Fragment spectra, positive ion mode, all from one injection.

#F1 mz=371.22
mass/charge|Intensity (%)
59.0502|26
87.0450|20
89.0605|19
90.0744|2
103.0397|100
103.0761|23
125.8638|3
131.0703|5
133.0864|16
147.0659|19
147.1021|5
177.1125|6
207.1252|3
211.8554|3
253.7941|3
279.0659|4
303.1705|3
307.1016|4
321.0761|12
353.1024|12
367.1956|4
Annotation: Low-mass fragments fit 133.0864 C6H13O3+, 103.0761 C5H11O2+, 103.0397 C4H7O3+, 89.0605 C4H9O2+, 87.0450 C4H7O2+, 59.0502 C3H7O+. RT 7.0 min.

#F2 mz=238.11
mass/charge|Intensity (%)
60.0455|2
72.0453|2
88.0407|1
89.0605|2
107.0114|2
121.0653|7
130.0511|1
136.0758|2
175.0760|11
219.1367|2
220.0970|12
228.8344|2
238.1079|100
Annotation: Low-mass fragments fit 130.0511 C5H8NO3+, 89.0605 C4H9O2+, 72.0453 C3H6NO+. RT 7.0 min.

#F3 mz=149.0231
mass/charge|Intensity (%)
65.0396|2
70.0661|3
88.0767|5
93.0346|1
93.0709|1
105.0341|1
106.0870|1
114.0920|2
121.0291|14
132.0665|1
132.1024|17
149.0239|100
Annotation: Low-mass fragments fit 70.0661 C4H8N+, 65.0396 C5H5+. RT 7.1 min.

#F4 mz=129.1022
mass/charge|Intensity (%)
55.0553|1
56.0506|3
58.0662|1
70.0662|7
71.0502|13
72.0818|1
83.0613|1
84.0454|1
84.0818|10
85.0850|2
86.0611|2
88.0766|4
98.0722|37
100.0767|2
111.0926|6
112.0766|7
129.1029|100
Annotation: Low-mass fragments fit 112.0766 C6H10NO+, 111.0926 C6H11N2+, 88.0766 C4H10NO+, 84.0818 C5H10N+, 71.0502 C4H7O+, 70.0662 C4H8N+. RT 7.2 min.

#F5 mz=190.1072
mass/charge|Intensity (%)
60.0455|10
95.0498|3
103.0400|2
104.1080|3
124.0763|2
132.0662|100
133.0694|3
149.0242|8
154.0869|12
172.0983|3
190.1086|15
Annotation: Low-mass fragments fit 132.0662 C5H10NO3+. RT 7.2 min.

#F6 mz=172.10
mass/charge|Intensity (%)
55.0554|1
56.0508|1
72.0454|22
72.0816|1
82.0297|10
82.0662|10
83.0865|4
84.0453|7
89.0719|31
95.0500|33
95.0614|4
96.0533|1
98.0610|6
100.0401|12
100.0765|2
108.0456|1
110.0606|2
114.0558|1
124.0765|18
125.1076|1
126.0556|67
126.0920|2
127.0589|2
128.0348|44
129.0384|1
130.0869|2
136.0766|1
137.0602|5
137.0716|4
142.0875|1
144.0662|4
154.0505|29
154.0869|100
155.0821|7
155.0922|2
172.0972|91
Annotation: No confident match or formula. RT 7.2 min.

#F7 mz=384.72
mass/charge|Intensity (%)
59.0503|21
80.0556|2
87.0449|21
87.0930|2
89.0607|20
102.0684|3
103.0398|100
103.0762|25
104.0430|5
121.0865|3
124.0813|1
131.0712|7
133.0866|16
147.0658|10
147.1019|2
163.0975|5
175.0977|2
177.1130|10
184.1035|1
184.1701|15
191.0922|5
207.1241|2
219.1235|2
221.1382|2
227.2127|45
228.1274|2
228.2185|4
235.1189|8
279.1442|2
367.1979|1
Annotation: Low-mass fragments fit 133.0866 C6H13O3+, 131.0712 C6H11O3+, 103.0762 C5H11O2+, 103.0398 C4H7O3+, 89.0607 C4H9O2+, 87.0449 C4H7O2+. RT 7.2 min.

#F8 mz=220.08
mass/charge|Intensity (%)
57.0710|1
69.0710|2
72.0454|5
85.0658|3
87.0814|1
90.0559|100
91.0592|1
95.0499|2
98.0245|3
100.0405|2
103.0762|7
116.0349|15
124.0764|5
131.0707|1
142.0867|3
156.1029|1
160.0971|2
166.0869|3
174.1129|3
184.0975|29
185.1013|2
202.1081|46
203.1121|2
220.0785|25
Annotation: Low-mass fragments fit 90.0559 C3H8NO2+. RT 7.5 min.

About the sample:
Sample origin: Cellulomonas_sp
Mass spectrometer: Q Exactive
Preparation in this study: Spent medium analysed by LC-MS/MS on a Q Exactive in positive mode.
This injection: treatment: bacterial isolate incubation in plant exudates; method: Q Exactive, positive mode, LC-MS/MS; strain: URHD0024; material: spent medium
Dataset: Avena isolates exudates uptake
